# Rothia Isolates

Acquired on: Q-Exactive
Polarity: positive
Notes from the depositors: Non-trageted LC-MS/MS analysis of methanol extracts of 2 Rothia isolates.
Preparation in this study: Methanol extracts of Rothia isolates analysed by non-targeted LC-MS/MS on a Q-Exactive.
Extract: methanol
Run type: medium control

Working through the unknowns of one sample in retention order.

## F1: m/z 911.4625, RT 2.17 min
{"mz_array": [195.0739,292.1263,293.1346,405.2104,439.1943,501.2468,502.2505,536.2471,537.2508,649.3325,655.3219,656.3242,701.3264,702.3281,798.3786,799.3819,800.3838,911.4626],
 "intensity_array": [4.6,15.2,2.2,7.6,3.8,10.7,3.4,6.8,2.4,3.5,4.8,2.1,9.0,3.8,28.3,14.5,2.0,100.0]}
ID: [M+Na]+ of C46H64N8O10; a weak lead is CCC(C)C(NC(=O)C1CCCN1C(=O)CNC(=O)C1CCCN1C(=O)C(Cc1ccccc1)NC(=O)C1CCCN1C(=O)C(Cc1ccc(O)cc1)NC(=O)C(N)C(C)C)C(=O)O or something close to it. Confidence 0.54.
Candidates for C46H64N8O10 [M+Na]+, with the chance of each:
- CCC(C)C(NC(=O)C1CCCN1C(=O)CNC(=O)C1CCCN1C(=O)C(Cc1ccccc1)NC(=O)C1CCCN1C(=O)C(Cc1ccc(O)cc1)NC(=O)C(N)C(C)C)C(=O)O, p=0.54
- something else, p=0.46

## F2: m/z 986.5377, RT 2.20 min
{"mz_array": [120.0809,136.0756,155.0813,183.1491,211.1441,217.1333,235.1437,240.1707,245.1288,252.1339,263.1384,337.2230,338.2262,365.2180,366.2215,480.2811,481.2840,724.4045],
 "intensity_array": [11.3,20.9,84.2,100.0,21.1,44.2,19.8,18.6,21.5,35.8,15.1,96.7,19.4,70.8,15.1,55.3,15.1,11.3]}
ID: [M+H]+ of C51H71N9O11; a weak lead is CCC(C)C(NC(=O)C1CCCN1C(=O)CNC(=O)C1CCCN1C(=O)C(Cc1ccccc1)NC(=O)C1CCCN1C(=O)C(Cc1ccc(O)cc1)NC(=O)C(N)C(C)C)C(=O)N1CCCC1C(=O)O or something close to it. Confidence 0.50.

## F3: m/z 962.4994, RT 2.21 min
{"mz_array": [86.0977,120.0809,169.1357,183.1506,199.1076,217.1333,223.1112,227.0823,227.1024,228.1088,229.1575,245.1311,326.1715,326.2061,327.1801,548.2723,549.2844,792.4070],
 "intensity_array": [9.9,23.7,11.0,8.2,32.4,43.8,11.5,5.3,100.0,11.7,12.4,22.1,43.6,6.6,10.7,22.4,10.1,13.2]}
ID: Ion C48H68N9O12+, likely [M+H]+ of C48H67N9O12; structure open. Confidence 0.88.
Candidates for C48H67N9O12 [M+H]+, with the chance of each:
- CC(NC(=O)C(N)C(C)C)C(=O)N1CCCC1C(=O)NC(Cc1ccccc1)C(=O)N1CCCC1C(=O)NC(CCC(=O)O)C(=O)NC(C(=O)NC(Cc1ccccc1)C(=O)NCC(=O)O)C(C)C (in silico), p=0.11
- something else, p=0.89

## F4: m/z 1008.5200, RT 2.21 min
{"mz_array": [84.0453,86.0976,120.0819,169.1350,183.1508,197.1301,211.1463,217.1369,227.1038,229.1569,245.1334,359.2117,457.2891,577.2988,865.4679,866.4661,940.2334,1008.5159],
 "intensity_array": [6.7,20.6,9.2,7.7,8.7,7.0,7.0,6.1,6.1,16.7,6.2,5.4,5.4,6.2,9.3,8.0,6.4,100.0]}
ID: Ion C51H71N9NaO11+, likely [M+Na]+ of C51H71N9O11; structure open. This ion alone may not settle the call. Confidence 0.82.

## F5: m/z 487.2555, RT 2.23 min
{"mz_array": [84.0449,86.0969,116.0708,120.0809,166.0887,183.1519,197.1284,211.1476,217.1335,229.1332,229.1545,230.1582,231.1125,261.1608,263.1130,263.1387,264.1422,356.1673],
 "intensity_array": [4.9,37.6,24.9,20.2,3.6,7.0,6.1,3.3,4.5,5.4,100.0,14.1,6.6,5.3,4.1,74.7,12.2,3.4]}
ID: Ion C25H35N4O6+, likely [M+H]+ of C25H34N4O6; structure open. A better scan would help confirm this. Confidence 0.77.
Candidates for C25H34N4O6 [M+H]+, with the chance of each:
- CC(C)CC(NC(=O)C(Cc1ccccc1)NC(=O)C1CCC(=O)N1)C(=O)N1CCCC1C(=O)O (in silico), p=0.07
- CCC(C)C(NC(=O)C(Cc1ccccc1)NC(=O)C1CCC(=O)N1)C(=O)N1CCCC1C(=O)O (in silico), p=0.04
- something else, p=0.89

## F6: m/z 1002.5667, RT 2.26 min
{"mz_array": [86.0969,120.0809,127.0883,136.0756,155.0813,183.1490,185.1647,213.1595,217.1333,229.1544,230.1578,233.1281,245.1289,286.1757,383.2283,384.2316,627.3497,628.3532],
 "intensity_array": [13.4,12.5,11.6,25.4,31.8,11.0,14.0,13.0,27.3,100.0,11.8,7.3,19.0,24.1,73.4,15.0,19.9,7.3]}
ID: Tentative composition C52H76N9O11+. Confidence 0.56.

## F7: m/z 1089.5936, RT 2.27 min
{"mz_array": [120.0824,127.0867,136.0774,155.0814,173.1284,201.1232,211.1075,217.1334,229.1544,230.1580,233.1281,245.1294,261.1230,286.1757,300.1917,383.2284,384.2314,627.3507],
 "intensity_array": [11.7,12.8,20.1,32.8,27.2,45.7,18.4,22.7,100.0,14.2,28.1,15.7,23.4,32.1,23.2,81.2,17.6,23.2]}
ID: [M+H]+ of C55H80N10O13; a weak lead is CCC(C)C(NC(=O)C1CCCN1C(=O)CNC(=O)C1CCCN1C(=O)C(Cc1ccccc1)NC(=O)C1CCCN1C(=O)C(Cc1ccc(O)cc1)NC(=O)C(NC(=O)C(CC(C)C)NC(=O)C(N)CO)C(C)C)C(=O)O or something close to it. Confidence 0.51.

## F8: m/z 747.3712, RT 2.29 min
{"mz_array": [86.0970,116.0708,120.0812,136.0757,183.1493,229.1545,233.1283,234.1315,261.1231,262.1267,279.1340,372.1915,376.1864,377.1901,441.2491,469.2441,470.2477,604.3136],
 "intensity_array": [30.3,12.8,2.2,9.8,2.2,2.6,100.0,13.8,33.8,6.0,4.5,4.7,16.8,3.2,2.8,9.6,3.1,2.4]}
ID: Ion C39H51N6O9+, likely [M+H]+ of C39H50N6O9; structure open. Confidence 0.86.

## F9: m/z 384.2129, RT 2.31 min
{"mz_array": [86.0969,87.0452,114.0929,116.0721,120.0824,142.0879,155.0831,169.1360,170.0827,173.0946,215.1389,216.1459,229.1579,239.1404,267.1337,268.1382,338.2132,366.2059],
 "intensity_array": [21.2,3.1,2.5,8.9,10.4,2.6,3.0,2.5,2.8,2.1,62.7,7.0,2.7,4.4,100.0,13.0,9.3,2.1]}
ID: Candidate ion formulas, none certain: C18H30N3O6+, score 0.55. The first would be C18H29N3O6 as [M+H]+. Low-mass fragments fit 86.0969 C5H12N+. Commonly read as 86.0969 (leucine or isoleucine immonium), though other structures fit.

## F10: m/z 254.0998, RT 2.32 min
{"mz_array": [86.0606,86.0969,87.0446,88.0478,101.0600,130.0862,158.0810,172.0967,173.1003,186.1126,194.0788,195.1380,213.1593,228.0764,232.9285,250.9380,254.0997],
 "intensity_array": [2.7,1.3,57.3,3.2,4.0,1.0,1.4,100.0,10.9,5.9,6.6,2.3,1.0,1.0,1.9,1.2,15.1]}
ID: Tentatively 2-[acetyl(2-acetyloxyethyl)amino]ethyl acetate, CC(=O)OCCN(CCOC(C)=O)C(C)=O (C10H17NO5, [M+Na]+). Confidence 0.65.
Candidates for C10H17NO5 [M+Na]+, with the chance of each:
- 2-[acetyl(2-acetyloxyethyl)amino]ethyl acetate, CC(=O)OCCN(CCOC(C)=O)C(C)=O, p=0.65
- something else, p=0.35

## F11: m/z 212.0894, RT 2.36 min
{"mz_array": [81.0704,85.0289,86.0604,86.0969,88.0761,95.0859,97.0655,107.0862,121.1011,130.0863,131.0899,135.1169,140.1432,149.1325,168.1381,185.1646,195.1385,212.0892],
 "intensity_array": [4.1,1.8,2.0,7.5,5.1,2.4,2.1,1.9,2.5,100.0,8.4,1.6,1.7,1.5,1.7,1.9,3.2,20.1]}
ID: Ion C8H15NNaO4+, likely [M+Na]+ of C8H15NO4; structure open. Confidence 0.75.
Candidates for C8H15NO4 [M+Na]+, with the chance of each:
- CC(=O)OCCN(CCO)C(C)=O (in silico), p=0.15
- something else, p=0.85

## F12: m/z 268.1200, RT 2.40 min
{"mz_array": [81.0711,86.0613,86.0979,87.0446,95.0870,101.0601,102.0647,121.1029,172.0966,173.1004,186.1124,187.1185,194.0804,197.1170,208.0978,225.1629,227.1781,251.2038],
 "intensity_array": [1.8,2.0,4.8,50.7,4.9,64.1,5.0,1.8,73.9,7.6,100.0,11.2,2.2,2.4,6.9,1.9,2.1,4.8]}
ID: Low-mass fragments fit 101.0601 C5H9O2+, 87.0446 C4H7O2+.

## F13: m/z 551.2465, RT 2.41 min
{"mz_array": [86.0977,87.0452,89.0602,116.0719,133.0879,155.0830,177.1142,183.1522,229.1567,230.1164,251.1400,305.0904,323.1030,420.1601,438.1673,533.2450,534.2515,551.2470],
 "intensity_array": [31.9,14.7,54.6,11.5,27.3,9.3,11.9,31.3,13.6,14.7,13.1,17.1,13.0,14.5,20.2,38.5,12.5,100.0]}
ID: Low-mass fragments fit 89.0602 C4H9O2+. Commonly read as 89.0602 (polyethylene glycol unit), though other structures fit.

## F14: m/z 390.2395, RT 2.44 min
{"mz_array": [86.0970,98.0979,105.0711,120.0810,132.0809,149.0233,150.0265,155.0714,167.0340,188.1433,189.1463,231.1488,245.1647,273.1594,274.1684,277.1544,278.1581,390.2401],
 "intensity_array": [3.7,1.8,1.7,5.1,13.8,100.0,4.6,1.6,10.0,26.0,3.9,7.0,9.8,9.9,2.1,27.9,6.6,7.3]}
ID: Candidate ion formulas, none certain: C21H32N3O4+, score 0.08. Low-mass fragments fit 132.0809 C9H10N+, 120.0810 C8H10N+.

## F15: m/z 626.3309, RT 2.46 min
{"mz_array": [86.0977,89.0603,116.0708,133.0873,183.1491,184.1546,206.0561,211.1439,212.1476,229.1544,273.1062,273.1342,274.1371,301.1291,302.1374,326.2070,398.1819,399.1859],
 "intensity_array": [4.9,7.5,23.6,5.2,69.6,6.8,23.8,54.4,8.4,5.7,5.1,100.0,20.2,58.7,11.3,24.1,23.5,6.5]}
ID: Ion C31H44N7O7+, likely [M+H]+ of C31H43N7O7; structure open. Confidence 0.84.

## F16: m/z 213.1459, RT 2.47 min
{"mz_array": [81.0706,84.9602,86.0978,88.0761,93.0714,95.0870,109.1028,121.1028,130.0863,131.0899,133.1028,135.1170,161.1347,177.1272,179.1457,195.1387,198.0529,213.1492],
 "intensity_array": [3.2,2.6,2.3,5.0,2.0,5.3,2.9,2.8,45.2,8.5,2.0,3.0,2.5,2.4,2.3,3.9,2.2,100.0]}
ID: Not annotated.

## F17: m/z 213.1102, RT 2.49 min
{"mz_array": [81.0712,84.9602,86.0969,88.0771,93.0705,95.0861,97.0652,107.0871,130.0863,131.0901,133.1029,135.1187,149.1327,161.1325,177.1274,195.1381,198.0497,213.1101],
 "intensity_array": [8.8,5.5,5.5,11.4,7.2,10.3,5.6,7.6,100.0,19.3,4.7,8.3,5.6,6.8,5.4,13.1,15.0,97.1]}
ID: No confident match or formula.

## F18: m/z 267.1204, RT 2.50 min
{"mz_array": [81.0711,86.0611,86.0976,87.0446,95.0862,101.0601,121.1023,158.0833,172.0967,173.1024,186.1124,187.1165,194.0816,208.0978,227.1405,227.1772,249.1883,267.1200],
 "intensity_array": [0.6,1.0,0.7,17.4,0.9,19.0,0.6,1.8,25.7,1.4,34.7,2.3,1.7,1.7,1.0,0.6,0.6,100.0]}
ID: Low-mass fragments fit 172.0967 C8H14NO3+, 101.0601 C5H9O2+, 87.0446 C4H7O2+.

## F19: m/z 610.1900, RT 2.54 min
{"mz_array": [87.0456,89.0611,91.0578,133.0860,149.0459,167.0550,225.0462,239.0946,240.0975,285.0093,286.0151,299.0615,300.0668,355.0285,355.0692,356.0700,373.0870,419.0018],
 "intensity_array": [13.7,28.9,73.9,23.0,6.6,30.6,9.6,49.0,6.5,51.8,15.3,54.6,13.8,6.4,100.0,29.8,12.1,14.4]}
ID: Likely siloxane background ion. Confidence 0.95.

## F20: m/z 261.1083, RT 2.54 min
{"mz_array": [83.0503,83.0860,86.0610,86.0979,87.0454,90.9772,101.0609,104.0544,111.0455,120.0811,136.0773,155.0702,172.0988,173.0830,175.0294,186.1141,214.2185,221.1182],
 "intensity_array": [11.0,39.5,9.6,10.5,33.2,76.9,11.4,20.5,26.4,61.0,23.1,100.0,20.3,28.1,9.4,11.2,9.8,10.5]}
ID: Low-mass fragments fit 155.0702 C8H11O3+, 83.0860 C6H11+.

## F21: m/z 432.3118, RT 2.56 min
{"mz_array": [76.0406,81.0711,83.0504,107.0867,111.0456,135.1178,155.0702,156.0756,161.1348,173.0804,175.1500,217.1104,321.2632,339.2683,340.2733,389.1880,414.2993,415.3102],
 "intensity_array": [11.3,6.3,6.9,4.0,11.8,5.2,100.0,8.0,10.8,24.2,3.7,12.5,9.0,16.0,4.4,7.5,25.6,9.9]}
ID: Candidate ion formulas, none certain: C26H42NO4+, score 0.77. Low-mass fragments fit 155.0702 C8H11O3+.

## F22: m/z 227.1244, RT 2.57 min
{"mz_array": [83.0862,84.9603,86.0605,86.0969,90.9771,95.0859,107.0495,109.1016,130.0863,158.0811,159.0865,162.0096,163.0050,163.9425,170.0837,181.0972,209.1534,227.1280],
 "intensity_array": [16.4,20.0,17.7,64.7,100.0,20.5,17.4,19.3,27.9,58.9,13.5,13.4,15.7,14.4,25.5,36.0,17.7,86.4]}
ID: Low-mass fragments fit 158.0811 C7H12NO3+.

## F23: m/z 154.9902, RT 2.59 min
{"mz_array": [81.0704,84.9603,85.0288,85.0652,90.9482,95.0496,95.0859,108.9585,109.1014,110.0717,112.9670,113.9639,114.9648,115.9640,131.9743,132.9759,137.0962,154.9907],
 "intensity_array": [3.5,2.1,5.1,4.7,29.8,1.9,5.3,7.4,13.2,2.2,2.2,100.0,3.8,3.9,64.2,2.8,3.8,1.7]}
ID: Reads as iron adduct ion (FeC4H7N2O+). Confidence 0.92.

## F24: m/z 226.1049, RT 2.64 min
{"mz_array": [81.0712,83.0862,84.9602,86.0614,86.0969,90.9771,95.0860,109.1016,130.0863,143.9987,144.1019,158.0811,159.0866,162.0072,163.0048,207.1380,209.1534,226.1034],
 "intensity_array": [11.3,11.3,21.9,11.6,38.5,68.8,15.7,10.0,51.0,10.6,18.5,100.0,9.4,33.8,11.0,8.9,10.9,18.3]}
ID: Ion C9H17NNaO4+, likely [M+Na]+ of C9H17NO4; structure open. Likely class: Carboxylic acids and derivatives. This ion alone may not settle the call. Confidence 0.76.

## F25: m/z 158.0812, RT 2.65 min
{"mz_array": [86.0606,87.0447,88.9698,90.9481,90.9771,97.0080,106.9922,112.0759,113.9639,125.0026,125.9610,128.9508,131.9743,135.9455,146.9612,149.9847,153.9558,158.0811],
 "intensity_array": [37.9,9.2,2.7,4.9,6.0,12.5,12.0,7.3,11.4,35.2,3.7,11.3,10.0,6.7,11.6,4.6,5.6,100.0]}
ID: Ion formula C7H12NO3+; adduct and structure open. Possibly formed in the source.
